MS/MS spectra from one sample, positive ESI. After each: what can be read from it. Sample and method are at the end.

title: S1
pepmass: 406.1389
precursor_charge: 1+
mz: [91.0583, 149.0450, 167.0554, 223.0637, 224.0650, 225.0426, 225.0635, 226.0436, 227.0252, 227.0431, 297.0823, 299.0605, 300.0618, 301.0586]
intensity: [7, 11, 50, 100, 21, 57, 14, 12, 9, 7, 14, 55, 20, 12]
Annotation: Likely siloxane background ion. tR 62 s.

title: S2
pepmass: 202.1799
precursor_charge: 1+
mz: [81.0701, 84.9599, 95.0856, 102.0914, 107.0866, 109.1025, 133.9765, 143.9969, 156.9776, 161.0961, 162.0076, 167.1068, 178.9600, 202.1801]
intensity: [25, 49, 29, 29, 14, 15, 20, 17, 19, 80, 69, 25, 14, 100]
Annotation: Composition C11H24NO2+; not identified further. Some main peaks are unassigned, so the spectrum may be mixed. tR 58 s.

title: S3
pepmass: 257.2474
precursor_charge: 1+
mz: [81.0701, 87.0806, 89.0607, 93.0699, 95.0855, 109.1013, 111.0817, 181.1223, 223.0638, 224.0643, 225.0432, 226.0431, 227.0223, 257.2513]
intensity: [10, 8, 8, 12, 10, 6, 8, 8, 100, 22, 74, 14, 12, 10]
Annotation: Ion C16H33O2+, likely [M+H]+ of C16H32O2; structure open. Some main peaks are unassigned, so the spectrum may be mixed. tR 83 s.

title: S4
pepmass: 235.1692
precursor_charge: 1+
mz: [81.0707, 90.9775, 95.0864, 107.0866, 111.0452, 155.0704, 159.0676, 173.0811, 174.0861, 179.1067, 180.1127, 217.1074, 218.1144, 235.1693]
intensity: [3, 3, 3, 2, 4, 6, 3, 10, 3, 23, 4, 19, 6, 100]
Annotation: Composition C13H24NaO2+; not identified further. This ion alone may not settle the call. tR 73 s.

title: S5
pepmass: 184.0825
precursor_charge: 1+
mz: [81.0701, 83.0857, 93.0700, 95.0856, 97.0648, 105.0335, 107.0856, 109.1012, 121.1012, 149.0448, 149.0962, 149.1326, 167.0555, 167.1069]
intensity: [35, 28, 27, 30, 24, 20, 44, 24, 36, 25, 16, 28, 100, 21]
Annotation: Neutral losses: NH3 to 167.0555, H2O + NH3 to 149.0448. tR 70 s.

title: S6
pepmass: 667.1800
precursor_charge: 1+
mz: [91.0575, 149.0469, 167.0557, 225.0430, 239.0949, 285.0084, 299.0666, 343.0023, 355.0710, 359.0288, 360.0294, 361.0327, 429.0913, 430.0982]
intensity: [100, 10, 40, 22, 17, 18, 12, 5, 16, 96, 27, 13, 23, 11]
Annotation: Likely siloxane background ion. tR 91 s.

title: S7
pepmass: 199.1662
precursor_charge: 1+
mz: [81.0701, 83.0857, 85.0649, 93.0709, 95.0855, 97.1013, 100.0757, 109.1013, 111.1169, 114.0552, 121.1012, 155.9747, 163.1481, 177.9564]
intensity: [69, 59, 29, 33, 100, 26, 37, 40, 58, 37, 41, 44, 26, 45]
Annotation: Unknown. tR 91 s.

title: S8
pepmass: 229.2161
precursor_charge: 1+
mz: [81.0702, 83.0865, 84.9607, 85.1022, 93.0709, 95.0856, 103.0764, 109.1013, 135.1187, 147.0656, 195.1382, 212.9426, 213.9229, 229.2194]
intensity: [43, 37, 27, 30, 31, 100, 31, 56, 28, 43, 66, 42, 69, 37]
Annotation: Main product ions: 109.1013 C8H13+, 95.0856 C7H11+. Tentative composition C14H29O2+. tR 73 s.

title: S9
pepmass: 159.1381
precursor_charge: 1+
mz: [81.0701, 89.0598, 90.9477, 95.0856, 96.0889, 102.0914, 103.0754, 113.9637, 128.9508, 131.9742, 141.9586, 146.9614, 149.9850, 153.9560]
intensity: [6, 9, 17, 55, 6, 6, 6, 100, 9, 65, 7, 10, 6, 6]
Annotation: Ion C9H19O2+, likely [M+H]+ of C9H18O2; structure open. Some main peaks are unassigned, so the spectrum may be mixed. tR 74 s.

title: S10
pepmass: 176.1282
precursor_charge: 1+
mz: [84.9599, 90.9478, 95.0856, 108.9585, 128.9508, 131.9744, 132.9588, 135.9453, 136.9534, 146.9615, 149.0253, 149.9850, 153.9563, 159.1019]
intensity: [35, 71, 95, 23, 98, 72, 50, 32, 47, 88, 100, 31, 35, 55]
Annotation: Fragment formulas: 159.1019 C8H15O3+, 95.0856 C7H11+. Ion C8H18NO3+, likely [M+NH4]+ of C8H14O3; structure open. Some main peaks are unassigned, so the spectrum may be mixed. tR 84 s.

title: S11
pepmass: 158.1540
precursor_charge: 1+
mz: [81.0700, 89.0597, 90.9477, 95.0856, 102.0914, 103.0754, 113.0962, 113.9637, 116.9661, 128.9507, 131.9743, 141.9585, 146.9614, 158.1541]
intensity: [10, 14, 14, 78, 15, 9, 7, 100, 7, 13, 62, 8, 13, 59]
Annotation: Tentative composition C9H20NO+. This spectrum alone may not be enough to confirm it. Some main peaks are unassigned, so the spectrum may be mixed. tR 78 s.

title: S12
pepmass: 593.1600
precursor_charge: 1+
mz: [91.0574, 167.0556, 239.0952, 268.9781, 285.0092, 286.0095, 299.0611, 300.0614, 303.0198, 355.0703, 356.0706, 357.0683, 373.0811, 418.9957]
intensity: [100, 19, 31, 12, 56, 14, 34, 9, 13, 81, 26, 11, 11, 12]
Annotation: Likely siloxane background ion. tR 62 s.

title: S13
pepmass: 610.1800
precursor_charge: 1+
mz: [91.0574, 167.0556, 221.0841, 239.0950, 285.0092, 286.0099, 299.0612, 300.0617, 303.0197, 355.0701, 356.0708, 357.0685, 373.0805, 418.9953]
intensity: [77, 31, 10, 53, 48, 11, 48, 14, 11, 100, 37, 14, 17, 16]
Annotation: Likely siloxane background ion. tR 57 s.

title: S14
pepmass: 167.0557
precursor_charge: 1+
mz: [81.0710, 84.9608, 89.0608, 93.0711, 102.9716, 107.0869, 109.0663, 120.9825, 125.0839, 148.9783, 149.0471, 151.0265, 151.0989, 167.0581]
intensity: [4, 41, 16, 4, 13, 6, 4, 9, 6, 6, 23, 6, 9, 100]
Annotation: Fragments with one fitting formula: 109.0663 C7H9O+, 107.0869 C8H11+, 89.0608 C4H9O2+. Possible markers: 89.0608 (polyethylene glycol unit). tR 64 s.

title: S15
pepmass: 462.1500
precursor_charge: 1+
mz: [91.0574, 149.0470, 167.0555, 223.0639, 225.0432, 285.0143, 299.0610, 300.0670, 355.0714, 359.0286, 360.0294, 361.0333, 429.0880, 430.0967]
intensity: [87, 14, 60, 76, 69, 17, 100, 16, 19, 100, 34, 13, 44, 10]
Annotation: Likely siloxane background ion. tR 59 s.

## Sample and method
MS platform: Q Exactive
Run type: blank
Project: hair follicles propimycin detection
Accession: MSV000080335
